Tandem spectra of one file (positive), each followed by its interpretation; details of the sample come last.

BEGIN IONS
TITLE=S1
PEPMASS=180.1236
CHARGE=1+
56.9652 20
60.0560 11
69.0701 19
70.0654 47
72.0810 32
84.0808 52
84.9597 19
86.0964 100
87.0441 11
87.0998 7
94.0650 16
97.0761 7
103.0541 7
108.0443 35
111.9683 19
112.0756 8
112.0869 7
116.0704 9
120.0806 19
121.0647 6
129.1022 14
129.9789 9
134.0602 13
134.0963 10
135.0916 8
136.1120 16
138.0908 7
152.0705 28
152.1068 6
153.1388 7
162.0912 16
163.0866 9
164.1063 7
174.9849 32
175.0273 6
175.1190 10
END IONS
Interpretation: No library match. No formula scored well. Fragments with one fitting formula: 152.1068 C9H14NO+, 136.1120 C9H14N+, 135.0916 C8H11N2+, 134.0963 C9H12N+, 129.1022 C6H13N2O+, 120.0806 C8H10N+, 112.0869 C5H10N3+, 112.0756 C6H10NO+, 108.0443 C6H6NO+, 97.0761 C5H9N2+, 86.0964 C5H12N+, 72.0810 C4H10N+. Possible markers: 120.0806 (phenylalanine immonium), 86.0964 (leucine or isoleucine immonium). Eluted at 2.0 min.

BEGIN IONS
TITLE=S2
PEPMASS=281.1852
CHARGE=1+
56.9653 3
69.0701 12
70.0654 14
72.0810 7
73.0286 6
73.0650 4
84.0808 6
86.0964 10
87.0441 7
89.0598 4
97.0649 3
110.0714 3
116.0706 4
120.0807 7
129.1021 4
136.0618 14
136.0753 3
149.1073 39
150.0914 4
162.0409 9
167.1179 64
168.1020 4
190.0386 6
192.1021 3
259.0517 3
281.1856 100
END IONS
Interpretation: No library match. Tentative formulas, best first: C15H25N2O3+, score 0.20. Fragments with one fitting formula: 167.1179 C9H15N2O+, 150.0914 C9H12NO+, 149.1073 C9H13N2+, 136.0618 C5H6N5+, 129.1021 C6H13N2O+, 120.0807 C8H10N+, 116.0706 C5H10NO2+, 89.0598 C4H9O2+, 87.0441 C4H7O2+, 86.0964 C5H12N+, 84.0808 C5H10N+, 73.0650 C4H9O+, 73.0286 C3H5O2+, 72.0810 C4H10N+, 70.0654 C4H8N+, 69.0701 C5H9+. Possible markers: 136.0618 (protonated adenine), 86.0964 (leucine or isoleucine immonium), 70.0654 (proline immonium). Eluted at 2.0 min.

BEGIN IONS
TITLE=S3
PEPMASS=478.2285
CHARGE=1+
70.0654 100 C4H8N+
72.0809 11 C4H10N+
84.0807 5 C5H10N+
86.0965 15 C5H12N+
89.0595 7 C4H9O2+
109.0046 5
110.0712 5 C5H8N3+
115.0864 4 C5H11N2O+
116.0706 21 C5H10NO2+
120.0806 18 C8H10N+
127.0864 15 C6H11N2O+
129.1021 10 C6H13N2O+
153.0305 5
155.0814 27 C7H11N2O2+
156.0769 5 C6H10N3O2+
159.0766 10 C6H11N2O3+
173.0918 6 C7H13N2O3+
198.1127 4 C10H16NO3+
212.1038 7 C9H14N3O3+
216.1228 7 C10H18NO4+
245.1277 4 C14H17N2O2+
249.1610 7
256.1289 25 C11H18N3O4+
274.1391 46 C11H20N3O5+
331.1634 6
359.1708 4 C18H23N4O4+
391.1936 27
394.2350 7 C20H32N3O5+
END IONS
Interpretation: Best ion formula, uncertain: C22H32N5O7+. Eluted at 2.0 min.

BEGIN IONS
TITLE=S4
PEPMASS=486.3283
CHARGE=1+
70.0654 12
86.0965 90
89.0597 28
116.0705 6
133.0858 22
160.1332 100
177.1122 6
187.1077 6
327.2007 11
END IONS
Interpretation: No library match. No formula scored well. Fragments with one fitting formula: 160.1332 C8H18NO2+, 116.0705 C5H10NO2+, 89.0597 C4H9O2+, 86.0965 C5H12N+, 70.0654 C4H8N+. Possible markers: 89.0597 (polyethylene glycol unit), 86.0965 (leucine or isoleucine immonium). Eluted at 2.1 min.

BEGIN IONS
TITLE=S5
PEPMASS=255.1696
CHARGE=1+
70.0654 11 C4H8N+
72.0810 4 C4H10N+
84.0445 3 C4H6NO+
84.0809 3 C5H10N+
84.9598 8
86.0965 21 C5H12N+
87.0440 2 C4H7O2+
89.0597 5
110.0713 9
116.0706 3 C5H10NO2+
120.0807 3 C8H10N+
123.0916 13 C7H11N2+
129.1022 3 C6H13N2O+
133.0858 3
141.1022 20 C7H13N2O+
156.0768 2
158.9278 5
166.0614 2 C9H10O3+•
176.9381 6
177.1015 4 C10H13N2O+
186.9224 2
195.1124 2 C10H15N2O2+
204.9332 7
213.9229 3
214.9169 2
222.9442 3
227.0589 4
232.9281 16
234.1236 2
237.1227 3
237.1595 3 C13H21N2O2+
239.1488 2
245.0691 2
250.9385 8
251.1499 5
255.1703 100 C13H23N2O3+ precursor
END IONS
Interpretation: Best ion formula, uncertain: C13H23N2O3+. A better scan would help confirm this. Eluted at 2.1 min.

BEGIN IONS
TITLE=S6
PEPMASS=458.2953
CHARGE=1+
70.0654 11
72.0810 7
86.0965 36
89.0597 100 C4H9O2+
114.0913 4
116.0705 12
129.1021 7
131.1181 5
132.1018 19
133.0858 69
177.1121 15 C8H17O4+
185.1646 6
227.1008 5
327.2010 28 C14H31O8+
END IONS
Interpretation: Best ion formula, uncertain: C20H44NO10+. Eluted at 2.2 min.

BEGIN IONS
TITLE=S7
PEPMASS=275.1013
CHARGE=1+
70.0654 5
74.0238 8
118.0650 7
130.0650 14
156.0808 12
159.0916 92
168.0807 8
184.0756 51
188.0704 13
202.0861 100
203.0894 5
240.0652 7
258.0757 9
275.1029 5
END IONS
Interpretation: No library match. Tentative formulas, best first: C14H15N2O4+, score 0.89. The first would be C14H14N2O4 as [M+H]+. Under C14H15N2O4+: fragment formulas: 258.0757 C14H12NO4+, 240.0652 C14H10NO3+, 202.0861 C12H12NO2+, 188.0704 C11H10NO2+, 184.0756 C12H10NO+, 168.0807 C12H10N+, 159.0916 C10H11N2+, 156.0808 C11H10N+, 130.0650 C9H8N+, 118.0650 C8H8N+, 74.0238 C2H4NO2+, 70.0654 C4H8N+. Eluted at 2.2 min.

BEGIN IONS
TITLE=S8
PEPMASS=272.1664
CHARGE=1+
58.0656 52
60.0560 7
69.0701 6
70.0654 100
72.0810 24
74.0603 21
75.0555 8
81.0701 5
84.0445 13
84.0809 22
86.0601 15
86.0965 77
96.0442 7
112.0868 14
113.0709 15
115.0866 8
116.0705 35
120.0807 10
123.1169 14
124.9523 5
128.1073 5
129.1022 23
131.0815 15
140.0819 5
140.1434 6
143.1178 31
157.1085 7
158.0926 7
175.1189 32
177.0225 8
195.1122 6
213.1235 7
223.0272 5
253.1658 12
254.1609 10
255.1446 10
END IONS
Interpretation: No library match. Tentative formulas, best first: C14H26NO2S+, score 0.14. Fragments with one fitting formula: 140.1434 C9H18N+, 128.1073 C7H14NO+, 123.1169 C9H15+, 120.0807 C8H10N+, 116.0705 C5H10NO2+, 96.0442 C5H6NO+, 86.0965 C5H12N+, 86.0601 C4H8NO+, 84.0809 C5H10N+, 84.0445 C4H6NO+, 81.0701 C6H9+, 74.0603 C3H8NO+, 72.0810 C4H10N+, 70.0654 C4H8N+, 69.0701 C5H9+, 58.0656 C3H8N+. Possible markers: 86.0965 (leucine or isoleucine immonium), 84.0809 (lysine or pipecolate immonium), 70.0654 (proline immonium). Eluted at 2.2 min.

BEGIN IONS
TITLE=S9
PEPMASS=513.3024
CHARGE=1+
70.0654 69 C4H8N+
72.0810 60 C4H10N+
75.0555 20 C2H7N2O+
84.0445 18 C4H6NO+
84.0808 48 C5H10N+
86.0965 79 C5H12N+
89.0598 8 C4H9O2+
101.0709 33 C4H9N2O+
110.0711 11 C5H8N3+
116.0705 49 C5H10NO2+
129.0659 7 C5H9N2O2+
129.1025 6 C6H13N2O+
130.0863 48 C6H12NO2+
133.0856 6
138.0552 11 C7H8NO2+
158.0924 6 C6H12N3O2+
169.0605 18 C7H9N2O3+
171.1126 12 C8H15N2O2+
173.0922 6 C7H13N2O3+
185.1648 100 C10H21N2O+
186.0874 43 C7H12N3O3+
199.1078 6 C9H15N2O3+
213.1265 13 C15H17O+
213.1597 83 C11H21N2O2+
214.1263 6
215.1398 15 C10H19N2O3+
226.1183 13 C10H16N3O3+
227.1025 28 C10H15N2O4+
255.1446 9
270.1807 7 C13H24N3O3+
284.1222 9
287.2068 21 C13H27N4O3+
299.1711 10 C13H23N4O4+
398.2398 23 C18H32N5O5+
415.2964 15
433.3077 6
END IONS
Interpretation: C23H41N6O7+; most likely C23H40N6O7 as [M+H]+. No structure assigned. Eluted at 2.2 min.

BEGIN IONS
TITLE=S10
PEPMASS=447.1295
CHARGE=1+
70.0654 61 C4H8N+
72.0810 13 C4H10N+
74.0602 4 C3H8NO+
75.0555 11 C2H7N2O+
84.0445 6 C4H6NO+
84.0809 11 C5H10N+
86.0965 44 C5H12N+
89.0597 18 C4H9O2+
110.0711 4 C5H8N3+
116.0706 43 C5H10NO2+
120.0807 18 C8H10N+
127.0366 32 C4H8NaO3+
129.1022 17 C6H13N2O+
133.0858 12
136.0756 23 C8H10NO+
138.0537 7 C5H6N4O+•
146.0692 5 C6H9N3Na+
169.0607 9 C7H9N2O3+
173.0919 8 C7H13N2O3+
173.1281 8 C8H17N2O2+
186.0874 19 C7H12N3O3+
187.1441 13 C9H19N2O2+
201.1229 8 C9H17N2O3+
203.1024 10 C8H15N2O4+
207.1123 10 C11H15N2O2+
215.1393 10 C10H19N2O3+
217.1348 8
245.1288 5
262.1042 18
263.1382 13 C14H19N2O3+
283.1746 11
285.1211 5 C14H18N2NaO3+
329.6735 8
350.1683 9
401.1095 7
447.1293 100 C18H24N4NaO6S+ precursor
END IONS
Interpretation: C18H24N4NaO6S+; most likely C18H24N4O6S as [M+Na]+. No structure assigned. This ion alone may not settle the call. Eluted at 2.2 min.

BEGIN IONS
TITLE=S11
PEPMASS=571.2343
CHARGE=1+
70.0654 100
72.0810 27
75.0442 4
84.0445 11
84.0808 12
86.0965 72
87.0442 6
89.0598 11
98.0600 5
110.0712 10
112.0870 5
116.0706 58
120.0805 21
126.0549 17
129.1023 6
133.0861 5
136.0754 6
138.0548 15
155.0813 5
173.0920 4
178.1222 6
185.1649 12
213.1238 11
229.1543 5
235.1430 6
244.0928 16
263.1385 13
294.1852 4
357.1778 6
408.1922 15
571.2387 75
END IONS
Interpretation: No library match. No formula scored well. Fragments with one fitting formula: 138.0548 C7H8NO2+, 129.1023 C6H13N2O+, 126.0549 C6H8NO2+, 120.0805 C8H10N+, 116.0706 C5H10NO2+, 110.0712 C5H8N3+, 89.0598 C4H9O2+, 87.0442 C4H7O2+, 86.0965 C5H12N+, 84.0808 C5H10N+, 84.0445 C4H6NO+, 72.0810 C4H10N+, 70.0654 C4H8N+. Possible markers: 120.0805 (phenylalanine immonium), 86.0965 (leucine or isoleucine immonium), 70.0654 (proline immonium). Eluted at 2.3 min.

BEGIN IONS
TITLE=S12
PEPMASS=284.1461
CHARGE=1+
69.0702 2 C5H9+
70.0654 15 C4H8N+
72.0810 5 C4H10N+
73.0286 2 C3H5O2+
84.0445 2 C4H6NO+
84.0809 8 C5H10N+
86.0965 13 C5H12N+
87.0441 4 C4H7O2+
89.0597 42 C4H9O2+
90.0630 3
110.0713 28
115.0755 2 C6H11O2+
116.0706 6 C5H10NO2+
120.0807 2 C8H10N+
129.1022 6
130.0862 2 C6H12NO2+
133.0859 17
134.0881 2
138.0529 5 C5H9NNaO2+
142.1228 2 C8H16NO+
156.0768 9
177.1122 3 C8H17O4+
183.0778 4
188.0682 18
239.1467 3
266.1614 4
284.1460 100 C12H23NNaO5+ precursor
END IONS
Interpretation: Best ion formula, uncertain: C12H23NNaO5+. This ion alone may not settle the call. Eluted at 2.3 min.

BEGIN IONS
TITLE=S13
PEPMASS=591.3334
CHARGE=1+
70.0654 21 C4H8N+
84.0445 13 C4H6NO+
86.0965 12 C5H12N+
89.0598 23 C4H9O2+
116.0708 6 C5H10NO2+
126.0550 58 C6H8NO2+
133.0859 18
138.0550 55 C7H8NO2+
144.0655 15 C6H10NO3+
168.0656 22 C8H10NO3+
177.1120 6 C8H17O4+
186.0761 27 C8H12NO4+
203.1028 5 C8H15N2O4+
204.0868 100 C8H14NO5+
371.2277 19 C16H35O9+
END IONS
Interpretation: C24H51N2O14+; most likely C24H47NO14 as [M+NH4]+. No structure assigned. Likely class: Organooxygen compounds. Eluted at 2.3 min.
Structure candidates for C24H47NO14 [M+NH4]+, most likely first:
  CC(=O)NC1C(OCCOCCOCCOCCOCCOCCOCCOCCO)OC(CO)C(O)C1O (in silico): 0.16
  something else: 0.84

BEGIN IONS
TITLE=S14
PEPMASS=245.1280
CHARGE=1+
70.0654 4 C4H8N+
73.0286 5 C3H5O2+
84.0808 7 C5H10N+
86.0964 84 C5H12N+
97.0760 31 C5H9N2+
99.0440 5 C5H7O2+
100.0756 5 C5H10NO+
103.0541 8 C8H7+
107.0490 7 C7H7O+
117.0545 13
130.0862 9 C6H12NO2+
131.0491 8 C9H7O+
132.1018 4
140.1069 17 C8H14NO+
177.0222 22
195.0327 11
223.0277 6
245.1282 100 C14H17N2O2+ precursor
END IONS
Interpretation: C14H17N2O2+; most likely C14H16N2O2 as [M+H]+. No structure assigned. Eluted at 2.4 min.

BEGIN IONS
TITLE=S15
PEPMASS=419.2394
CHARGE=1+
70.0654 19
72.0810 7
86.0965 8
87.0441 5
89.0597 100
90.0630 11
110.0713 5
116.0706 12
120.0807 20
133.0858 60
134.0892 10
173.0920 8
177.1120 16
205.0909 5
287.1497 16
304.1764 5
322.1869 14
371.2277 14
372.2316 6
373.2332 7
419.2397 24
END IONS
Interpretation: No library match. Tentative formulas, best first: C19H35N2O8+, score 0.34; C20H31N6O4+, score 0.09. Fragments with one fitting formula: 173.0920 C7H13N2O3+, 120.0807 C8H10N+, 116.0706 C5H10NO2+, 110.0713 C5H8N3+, 89.0597 C4H9O2+, 86.0965 C5H12N+, 72.0810 C4H10N+, 70.0654 C4H8N+. Possible markers: 120.0807 (phenylalanine immonium), 89.0597 (polyethylene glycol unit), 70.0654 (proline immonium). Eluted at 2.4 min.

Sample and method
Species: Homo sapiens
Mass spectrometer: Q Exactive
Study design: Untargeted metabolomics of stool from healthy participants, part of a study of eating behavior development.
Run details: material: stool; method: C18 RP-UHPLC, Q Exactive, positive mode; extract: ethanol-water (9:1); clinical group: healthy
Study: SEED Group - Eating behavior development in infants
Keywords: Metabolomics
